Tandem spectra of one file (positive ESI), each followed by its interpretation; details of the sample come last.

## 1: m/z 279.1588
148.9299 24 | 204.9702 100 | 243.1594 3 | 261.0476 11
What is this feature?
Tentative composition C16H23O4+. This scan alone may not settle the call. Much of the strong signal is not assigned to this ion. It comes off at 125 s.

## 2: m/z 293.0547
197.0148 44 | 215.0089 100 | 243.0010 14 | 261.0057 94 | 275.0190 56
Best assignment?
Likely inorganic or metal-containing ion. This scan alone may not settle the call. It comes off at 138 s.

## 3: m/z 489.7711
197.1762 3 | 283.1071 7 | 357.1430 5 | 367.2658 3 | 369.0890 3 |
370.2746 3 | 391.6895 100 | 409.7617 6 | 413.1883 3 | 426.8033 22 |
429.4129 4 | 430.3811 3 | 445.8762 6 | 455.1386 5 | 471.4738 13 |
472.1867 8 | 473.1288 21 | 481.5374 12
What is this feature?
Likely inorganic or metal-containing ion. This scan alone may not settle the call. It comes off at 79 s.

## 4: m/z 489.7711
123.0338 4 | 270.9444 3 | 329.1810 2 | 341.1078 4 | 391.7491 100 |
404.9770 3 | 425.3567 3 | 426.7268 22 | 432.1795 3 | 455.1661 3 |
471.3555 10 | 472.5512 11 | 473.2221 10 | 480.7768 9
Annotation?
Likely inorganic or metal-containing ion. This scan alone may not settle the call. It comes off at 32 s.

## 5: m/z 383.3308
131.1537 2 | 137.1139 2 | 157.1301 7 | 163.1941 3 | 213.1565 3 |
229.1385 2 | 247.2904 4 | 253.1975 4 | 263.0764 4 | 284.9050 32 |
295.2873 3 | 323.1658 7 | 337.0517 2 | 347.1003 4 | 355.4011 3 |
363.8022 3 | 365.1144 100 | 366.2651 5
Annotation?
Tentative composition C27H43O+. This scan alone may not settle the call. Much of the strong signal is not assigned to this ion. It comes off at 117 s.

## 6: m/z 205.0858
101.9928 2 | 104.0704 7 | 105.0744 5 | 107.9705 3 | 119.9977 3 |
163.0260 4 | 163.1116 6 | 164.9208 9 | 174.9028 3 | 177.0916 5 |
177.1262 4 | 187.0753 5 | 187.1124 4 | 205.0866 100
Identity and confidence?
Composition C12H13O3+; not identified further. This scan alone may not settle the call. It comes off at 127 s.

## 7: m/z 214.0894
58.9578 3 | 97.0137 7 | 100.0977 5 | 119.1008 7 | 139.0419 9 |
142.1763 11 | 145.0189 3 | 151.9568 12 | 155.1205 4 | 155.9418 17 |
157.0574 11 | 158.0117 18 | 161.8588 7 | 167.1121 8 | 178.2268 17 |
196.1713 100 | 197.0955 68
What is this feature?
Tentative composition C10H16NO2S+. This scan alone may not settle the call. Much of the strong signal is not assigned to this ion. It comes off at 58 s.

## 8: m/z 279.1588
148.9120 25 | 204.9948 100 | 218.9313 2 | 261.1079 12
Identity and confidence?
Tentative composition C16H23O4+. This scan alone may not settle the call. Much of the strong signal is not assigned to this ion. It comes off at 101 s.

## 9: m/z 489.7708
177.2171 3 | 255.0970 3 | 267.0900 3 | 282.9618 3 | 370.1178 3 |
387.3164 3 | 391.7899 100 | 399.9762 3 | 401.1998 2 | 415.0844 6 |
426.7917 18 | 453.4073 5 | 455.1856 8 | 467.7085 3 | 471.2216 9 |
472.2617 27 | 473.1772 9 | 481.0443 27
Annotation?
Likely inorganic or metal-containing ion. This scan alone may not settle the call. It comes off at 102 s.

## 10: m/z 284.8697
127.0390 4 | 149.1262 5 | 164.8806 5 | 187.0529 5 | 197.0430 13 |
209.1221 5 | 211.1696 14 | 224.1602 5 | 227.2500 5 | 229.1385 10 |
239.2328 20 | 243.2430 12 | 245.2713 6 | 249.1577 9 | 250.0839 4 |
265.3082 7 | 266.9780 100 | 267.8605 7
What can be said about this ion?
Likely inorganic or metal-containing ion. This scan alone may not settle the call. It comes off at 81 s.

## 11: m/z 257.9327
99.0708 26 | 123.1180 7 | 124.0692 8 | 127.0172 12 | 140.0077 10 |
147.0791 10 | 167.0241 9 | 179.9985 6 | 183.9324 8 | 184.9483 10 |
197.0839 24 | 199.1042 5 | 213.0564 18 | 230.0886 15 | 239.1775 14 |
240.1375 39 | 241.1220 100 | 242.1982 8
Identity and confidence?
Likely inorganic or metal-containing ion. This scan alone may not settle the call. It comes off at 99 s.

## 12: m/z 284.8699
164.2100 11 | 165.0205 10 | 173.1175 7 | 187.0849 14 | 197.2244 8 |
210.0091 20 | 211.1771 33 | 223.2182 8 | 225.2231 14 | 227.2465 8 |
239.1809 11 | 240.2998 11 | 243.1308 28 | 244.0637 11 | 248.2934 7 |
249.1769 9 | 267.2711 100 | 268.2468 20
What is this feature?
Likely inorganic or metal-containing ion. This scan alone may not settle the call. It comes off at 105 s.

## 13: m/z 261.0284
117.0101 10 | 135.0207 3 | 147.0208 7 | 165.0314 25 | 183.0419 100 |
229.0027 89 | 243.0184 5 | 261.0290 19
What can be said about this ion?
Likely metal adduct ion. It comes off at 138 s.

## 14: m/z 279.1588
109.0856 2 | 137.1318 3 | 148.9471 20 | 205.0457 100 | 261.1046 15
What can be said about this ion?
Tentative composition C16H23O4+. This scan alone may not settle the call. Much of the strong signal is not assigned to this ion. It comes off at 77 s.

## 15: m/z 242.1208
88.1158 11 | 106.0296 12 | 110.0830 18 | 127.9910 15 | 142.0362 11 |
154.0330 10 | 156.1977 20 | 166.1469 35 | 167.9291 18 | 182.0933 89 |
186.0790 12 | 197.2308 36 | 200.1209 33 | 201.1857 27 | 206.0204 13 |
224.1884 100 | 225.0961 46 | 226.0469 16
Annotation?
Tentative composition C12H20NO2S+. This scan alone may not settle the call. Much of the strong signal is not assigned to this ion. It comes off at 49 s.

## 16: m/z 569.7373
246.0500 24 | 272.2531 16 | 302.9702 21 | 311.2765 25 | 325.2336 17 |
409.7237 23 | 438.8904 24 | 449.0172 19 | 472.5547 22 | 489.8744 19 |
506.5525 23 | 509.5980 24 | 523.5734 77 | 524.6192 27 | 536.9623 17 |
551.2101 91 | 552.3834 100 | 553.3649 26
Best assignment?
Likely inorganic or metal-containing ion. This scan alone may not settle the call. It comes off at 16 s.

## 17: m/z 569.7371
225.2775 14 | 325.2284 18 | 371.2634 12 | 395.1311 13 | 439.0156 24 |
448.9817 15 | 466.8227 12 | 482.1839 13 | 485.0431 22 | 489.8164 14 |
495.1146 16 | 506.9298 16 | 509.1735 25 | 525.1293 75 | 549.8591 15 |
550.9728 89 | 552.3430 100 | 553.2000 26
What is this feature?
Likely inorganic or metal-containing ion. This scan alone may not settle the call. It comes off at 62 s.

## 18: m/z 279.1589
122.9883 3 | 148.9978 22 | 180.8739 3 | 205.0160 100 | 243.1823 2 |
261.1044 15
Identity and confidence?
Tentative composition C16H23O4+. This scan alone may not settle the call. Much of the strong signal is not assigned to this ion. It comes off at 7 s.

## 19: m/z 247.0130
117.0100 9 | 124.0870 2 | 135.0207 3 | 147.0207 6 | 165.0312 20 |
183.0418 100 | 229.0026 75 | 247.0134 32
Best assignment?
C5H13O7P2+; most likely C5H12O7P2 as [M+H]+. No structure assigned. It comes off at 135 s.

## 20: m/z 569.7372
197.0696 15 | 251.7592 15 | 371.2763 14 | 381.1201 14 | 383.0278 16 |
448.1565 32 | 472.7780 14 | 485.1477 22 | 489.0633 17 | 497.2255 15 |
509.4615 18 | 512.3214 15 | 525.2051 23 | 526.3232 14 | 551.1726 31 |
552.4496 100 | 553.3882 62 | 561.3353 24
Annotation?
Likely inorganic or metal-containing ion. This scan alone may not settle the call. It comes off at 98 s.

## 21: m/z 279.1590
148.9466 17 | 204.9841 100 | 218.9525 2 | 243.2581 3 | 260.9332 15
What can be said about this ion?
Tentative composition C16H23O4+. This scan alone may not settle the call. Much of the strong signal is not assigned to this ion. It comes off at 42 s.

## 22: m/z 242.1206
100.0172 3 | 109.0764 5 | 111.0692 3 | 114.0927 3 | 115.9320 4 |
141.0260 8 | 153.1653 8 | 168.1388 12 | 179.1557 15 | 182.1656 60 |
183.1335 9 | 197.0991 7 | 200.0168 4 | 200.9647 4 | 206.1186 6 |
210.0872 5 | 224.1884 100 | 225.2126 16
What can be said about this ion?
Tentative composition C12H20NO2S+. This scan alone may not settle the call. Much of the strong signal is not assigned to this ion. It comes off at 74 s.

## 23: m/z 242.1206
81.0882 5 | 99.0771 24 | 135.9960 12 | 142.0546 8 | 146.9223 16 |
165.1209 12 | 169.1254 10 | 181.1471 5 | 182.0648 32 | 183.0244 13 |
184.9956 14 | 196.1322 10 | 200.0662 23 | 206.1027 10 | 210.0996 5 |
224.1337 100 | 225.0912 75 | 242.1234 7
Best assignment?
Tentative composition C12H20NO2S+. Much of the strong signal is not assigned to this ion. It comes off at 132 s.

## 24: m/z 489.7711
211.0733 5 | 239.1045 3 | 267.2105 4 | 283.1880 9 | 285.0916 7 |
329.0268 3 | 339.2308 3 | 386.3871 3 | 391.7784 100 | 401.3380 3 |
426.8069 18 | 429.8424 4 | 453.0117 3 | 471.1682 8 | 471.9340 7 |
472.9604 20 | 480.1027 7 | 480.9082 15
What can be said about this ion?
Likely inorganic or metal-containing ion. This scan alone may not settle the call. It comes off at 9 s.

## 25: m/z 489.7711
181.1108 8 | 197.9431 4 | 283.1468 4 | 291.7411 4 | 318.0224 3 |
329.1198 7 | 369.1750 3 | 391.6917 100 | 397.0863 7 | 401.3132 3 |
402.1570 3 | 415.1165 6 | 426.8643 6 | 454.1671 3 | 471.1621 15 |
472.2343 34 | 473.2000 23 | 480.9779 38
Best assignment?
Likely inorganic or metal-containing ion. This scan alone may not settle the call. It comes off at 127 s.

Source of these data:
Species: Homo sapiens
Mass spectrometer: LTQ Velos ETD
Run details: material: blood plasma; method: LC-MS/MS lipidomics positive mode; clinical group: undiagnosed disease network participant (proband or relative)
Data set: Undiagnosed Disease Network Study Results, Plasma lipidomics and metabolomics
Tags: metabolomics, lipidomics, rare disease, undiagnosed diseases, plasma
